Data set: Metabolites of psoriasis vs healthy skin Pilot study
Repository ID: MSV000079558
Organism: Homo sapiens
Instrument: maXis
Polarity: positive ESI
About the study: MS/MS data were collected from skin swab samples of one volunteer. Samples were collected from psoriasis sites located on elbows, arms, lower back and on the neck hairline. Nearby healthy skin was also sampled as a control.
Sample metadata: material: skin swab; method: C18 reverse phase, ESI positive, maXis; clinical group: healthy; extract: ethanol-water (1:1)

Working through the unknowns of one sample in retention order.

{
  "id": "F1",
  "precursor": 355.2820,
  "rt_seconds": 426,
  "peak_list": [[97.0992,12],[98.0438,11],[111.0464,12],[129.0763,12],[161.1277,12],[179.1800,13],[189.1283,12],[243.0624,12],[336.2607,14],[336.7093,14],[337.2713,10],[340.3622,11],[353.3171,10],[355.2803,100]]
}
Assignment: Ion formula probably C19H40NaO4+. This ion alone may not settle the call.

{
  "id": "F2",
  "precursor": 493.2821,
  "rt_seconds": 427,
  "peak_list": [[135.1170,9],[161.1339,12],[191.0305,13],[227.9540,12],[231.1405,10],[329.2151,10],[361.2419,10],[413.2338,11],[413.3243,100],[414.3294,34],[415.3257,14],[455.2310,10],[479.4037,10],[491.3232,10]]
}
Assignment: Losses from the precursor: SO3 to 413.3243. By mass alone: 135.1170 C10H15+.

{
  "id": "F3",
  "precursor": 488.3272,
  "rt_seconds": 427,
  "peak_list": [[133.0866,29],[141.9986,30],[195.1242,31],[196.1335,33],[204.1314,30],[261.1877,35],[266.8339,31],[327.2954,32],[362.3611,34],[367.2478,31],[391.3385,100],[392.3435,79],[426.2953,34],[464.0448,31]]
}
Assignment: By mass alone: 133.0866 C6H13O3+. Possible markers: 133.0866 (polyethylene glycol unit).

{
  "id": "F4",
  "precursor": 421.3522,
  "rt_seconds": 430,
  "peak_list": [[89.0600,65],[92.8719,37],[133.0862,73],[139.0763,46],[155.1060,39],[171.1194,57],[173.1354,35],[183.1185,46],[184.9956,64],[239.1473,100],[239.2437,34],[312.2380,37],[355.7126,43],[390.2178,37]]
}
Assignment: By mass alone: 133.0862 C6H13O3+, 89.0600 C4H9O2+. Possible markers: 133.0862 (polyethylene glycol unit), 89.0600 (polyethylene glycol unit).

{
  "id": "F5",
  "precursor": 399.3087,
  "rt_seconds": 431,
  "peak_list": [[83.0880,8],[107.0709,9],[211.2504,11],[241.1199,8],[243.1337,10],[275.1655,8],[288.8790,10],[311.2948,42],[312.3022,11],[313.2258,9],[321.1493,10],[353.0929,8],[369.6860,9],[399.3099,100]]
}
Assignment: Ion formula probably C21H44NaO5+. This ion alone may not settle the call.

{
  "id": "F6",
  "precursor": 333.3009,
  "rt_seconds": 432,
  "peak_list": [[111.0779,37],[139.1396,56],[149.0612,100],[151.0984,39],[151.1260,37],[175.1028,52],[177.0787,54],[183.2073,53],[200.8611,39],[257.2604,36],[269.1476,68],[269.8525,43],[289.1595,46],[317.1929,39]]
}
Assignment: Ion formula probably C19H41O4+. A better scan would help confirm this. Some main peaks are unassigned, so the spectrum may be mixed.

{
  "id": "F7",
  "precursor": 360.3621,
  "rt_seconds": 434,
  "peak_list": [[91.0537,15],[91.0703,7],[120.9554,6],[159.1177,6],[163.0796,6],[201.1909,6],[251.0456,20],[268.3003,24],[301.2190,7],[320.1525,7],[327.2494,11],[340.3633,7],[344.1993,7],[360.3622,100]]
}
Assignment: Tentatively Cetalkonium, CCCCCCCCCCCCCCCC[N+](C)(C)Cc1ccccc1 or a related isomer (C25H46N, [M]+).

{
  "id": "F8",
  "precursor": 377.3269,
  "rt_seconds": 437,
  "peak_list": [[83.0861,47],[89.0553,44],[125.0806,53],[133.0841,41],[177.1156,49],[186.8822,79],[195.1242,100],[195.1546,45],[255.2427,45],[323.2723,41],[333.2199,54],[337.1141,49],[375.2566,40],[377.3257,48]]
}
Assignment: Ion formula probably C21H45O5+. A better scan would help confirm this. Some main peaks are unassigned, so the spectrum may be mixed.

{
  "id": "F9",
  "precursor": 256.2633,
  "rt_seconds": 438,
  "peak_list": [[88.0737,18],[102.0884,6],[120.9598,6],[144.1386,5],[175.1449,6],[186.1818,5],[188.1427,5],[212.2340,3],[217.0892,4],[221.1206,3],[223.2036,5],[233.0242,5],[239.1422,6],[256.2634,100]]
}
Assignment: Ion formula probably C16H34NO+. A better scan would help confirm this.

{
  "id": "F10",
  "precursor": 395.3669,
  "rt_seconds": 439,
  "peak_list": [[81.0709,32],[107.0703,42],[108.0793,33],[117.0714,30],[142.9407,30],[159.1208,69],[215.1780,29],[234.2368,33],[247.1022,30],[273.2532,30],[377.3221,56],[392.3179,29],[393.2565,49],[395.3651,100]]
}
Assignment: Ion formula C29H47+; adduct and structure open. A better scan would help confirm this. Some main peaks are unassigned, so the spectrum may be mixed.

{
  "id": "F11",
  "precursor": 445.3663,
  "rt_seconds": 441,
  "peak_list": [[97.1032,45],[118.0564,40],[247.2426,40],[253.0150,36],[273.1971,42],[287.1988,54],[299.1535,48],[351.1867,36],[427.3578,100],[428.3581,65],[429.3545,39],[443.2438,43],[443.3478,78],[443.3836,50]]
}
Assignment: Ion formula probably C29H49O3+. A better scan would help confirm this. Some main peaks are unassigned, so the spectrum may be mixed.

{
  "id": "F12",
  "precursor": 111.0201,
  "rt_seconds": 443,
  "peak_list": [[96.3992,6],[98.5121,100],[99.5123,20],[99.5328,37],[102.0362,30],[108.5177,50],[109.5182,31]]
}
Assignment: Ion formula probably C2H8O3P+. A better scan would help confirm this. Some main peaks are unassigned, so the spectrum may be mixed.

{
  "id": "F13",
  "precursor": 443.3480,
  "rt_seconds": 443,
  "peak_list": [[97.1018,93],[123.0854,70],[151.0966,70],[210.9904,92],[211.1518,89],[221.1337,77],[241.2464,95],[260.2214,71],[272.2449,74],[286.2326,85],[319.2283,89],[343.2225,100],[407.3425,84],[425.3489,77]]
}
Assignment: By mass alone: 151.0966 C6H15O4+, 97.1018 C7H13+.

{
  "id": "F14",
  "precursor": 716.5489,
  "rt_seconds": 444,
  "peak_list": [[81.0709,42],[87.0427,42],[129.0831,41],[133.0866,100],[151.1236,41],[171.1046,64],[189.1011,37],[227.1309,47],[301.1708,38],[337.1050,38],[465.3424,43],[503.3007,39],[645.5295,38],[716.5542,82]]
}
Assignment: Ion formula probably C36H78NO12+. A better scan would help confirm this.

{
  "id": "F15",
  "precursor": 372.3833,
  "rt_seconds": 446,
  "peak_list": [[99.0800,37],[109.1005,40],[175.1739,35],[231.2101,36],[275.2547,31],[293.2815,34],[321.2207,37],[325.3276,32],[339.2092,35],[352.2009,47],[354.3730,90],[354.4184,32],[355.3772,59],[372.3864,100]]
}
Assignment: Losses from the precursor: H2O to 354.3730. By mass alone: 109.1005 C8H13+.

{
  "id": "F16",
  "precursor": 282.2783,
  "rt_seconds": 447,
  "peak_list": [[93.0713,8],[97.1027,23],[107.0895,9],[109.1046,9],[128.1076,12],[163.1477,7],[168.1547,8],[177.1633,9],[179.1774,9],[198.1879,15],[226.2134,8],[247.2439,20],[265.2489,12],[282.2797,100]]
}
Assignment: Ion formula probably C18H36NO+. A better scan would help confirm this.

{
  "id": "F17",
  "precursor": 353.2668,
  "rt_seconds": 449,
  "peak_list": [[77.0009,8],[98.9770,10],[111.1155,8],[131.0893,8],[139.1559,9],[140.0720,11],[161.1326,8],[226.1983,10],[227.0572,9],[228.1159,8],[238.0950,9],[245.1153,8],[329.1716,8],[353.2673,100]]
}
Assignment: Ion formula C19H38NaO4+; adduct and structure open. This ion alone may not settle the call.

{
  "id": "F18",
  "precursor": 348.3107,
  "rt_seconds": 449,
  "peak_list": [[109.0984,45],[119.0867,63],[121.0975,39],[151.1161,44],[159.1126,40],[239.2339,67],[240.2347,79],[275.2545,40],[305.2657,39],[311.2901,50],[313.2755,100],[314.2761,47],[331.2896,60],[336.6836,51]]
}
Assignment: Ion formula probably C19H42NO4+. Some main peaks are unassigned, so the spectrum may be mixed.

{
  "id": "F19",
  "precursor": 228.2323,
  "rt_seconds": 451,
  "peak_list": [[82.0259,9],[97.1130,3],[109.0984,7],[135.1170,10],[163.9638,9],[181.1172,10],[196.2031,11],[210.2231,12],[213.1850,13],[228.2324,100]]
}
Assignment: Ion formula probably C14H30NO+. A better scan would help confirm this.

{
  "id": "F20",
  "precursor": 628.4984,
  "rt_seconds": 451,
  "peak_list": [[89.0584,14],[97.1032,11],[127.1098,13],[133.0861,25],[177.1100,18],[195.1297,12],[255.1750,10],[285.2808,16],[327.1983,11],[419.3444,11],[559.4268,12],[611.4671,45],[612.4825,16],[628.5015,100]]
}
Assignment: Ion formula probably C32H70NO10+. A better scan would help confirm this.

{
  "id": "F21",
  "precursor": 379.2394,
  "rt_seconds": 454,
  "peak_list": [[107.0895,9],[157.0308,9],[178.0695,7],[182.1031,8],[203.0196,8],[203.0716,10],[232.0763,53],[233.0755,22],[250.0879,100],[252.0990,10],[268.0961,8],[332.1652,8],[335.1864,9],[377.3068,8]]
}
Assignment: Ion formula C24H31N2O2+; adduct and structure open.

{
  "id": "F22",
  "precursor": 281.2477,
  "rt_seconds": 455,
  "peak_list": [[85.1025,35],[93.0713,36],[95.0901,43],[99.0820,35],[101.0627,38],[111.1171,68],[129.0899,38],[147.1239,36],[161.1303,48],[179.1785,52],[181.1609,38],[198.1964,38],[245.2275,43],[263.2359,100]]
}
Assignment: Losses from the precursor: H2O to 263.2359. By mass alone: 111.1171 C8H15+.

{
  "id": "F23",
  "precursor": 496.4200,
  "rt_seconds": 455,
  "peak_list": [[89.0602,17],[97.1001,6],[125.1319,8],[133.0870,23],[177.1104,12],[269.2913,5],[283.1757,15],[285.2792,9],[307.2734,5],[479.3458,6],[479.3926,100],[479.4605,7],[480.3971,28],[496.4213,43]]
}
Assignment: Tentatively 3,6,9,12,15,18-Hexaoxadotriacontan-1-ol, CCCCCCCCCCCCCCOCCOCCOCCOCCOCCOCCO or a related isomer (C26H54O7, [M+NH4]+). A better scan would help confirm this. Estimated probability 0.58.
Annotated peaks: m/z 125.1319 C9H17+; m/z 283.1757 C12H27O7+; m/z 479.3926 C26H55O7+ (loss of NH3); m/z 496.4213 precursor
Ranked candidates for C26H54O7 [M+NH4]+: 3,6,9,12,15,18-Hexaoxadotriacontan-1-ol, CCCCCCCCCCCCCCOCCOCCOCCOCCOCCOCCO 58%; none of these 42%

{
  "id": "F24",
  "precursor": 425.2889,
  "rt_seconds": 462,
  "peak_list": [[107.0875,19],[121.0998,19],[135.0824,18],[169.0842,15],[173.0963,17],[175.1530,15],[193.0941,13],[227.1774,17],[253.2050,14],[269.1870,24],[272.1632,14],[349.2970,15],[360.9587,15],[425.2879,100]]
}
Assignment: Ion formula probably C22H42NaO6+. This ion alone may not settle the call.

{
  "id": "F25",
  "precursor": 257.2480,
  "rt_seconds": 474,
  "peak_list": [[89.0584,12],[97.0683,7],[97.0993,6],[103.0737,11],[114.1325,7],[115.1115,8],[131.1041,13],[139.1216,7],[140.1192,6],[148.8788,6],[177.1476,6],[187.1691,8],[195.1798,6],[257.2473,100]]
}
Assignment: Ion formula C16H33O2+; adduct and structure open.

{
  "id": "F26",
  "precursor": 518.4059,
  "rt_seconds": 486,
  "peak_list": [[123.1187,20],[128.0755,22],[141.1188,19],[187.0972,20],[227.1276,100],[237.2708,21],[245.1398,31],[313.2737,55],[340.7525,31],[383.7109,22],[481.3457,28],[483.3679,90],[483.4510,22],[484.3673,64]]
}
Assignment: Ion formula probably C28H56NO7+.

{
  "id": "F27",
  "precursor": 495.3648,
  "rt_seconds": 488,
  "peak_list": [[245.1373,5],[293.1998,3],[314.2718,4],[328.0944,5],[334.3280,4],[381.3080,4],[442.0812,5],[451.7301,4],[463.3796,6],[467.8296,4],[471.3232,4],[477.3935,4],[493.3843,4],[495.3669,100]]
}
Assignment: Ion formula probably C27H52NaO6+. This ion alone may not settle the call.

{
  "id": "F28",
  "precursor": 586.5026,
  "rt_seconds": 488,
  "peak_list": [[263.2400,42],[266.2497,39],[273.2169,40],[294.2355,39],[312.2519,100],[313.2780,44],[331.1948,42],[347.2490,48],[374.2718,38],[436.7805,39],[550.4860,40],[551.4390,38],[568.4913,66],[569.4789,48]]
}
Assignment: Ion formula probably C34H68NO6+. A better scan would help confirm this.

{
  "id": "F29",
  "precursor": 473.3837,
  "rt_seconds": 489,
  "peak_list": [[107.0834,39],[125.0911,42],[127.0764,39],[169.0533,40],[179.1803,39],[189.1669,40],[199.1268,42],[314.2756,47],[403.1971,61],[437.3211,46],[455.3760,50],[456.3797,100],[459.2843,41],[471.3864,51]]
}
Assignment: Ion formula C27H53O6+; adduct and structure open. A better scan would help confirm this. Some main peaks are unassigned, so the spectrum may be mixed.
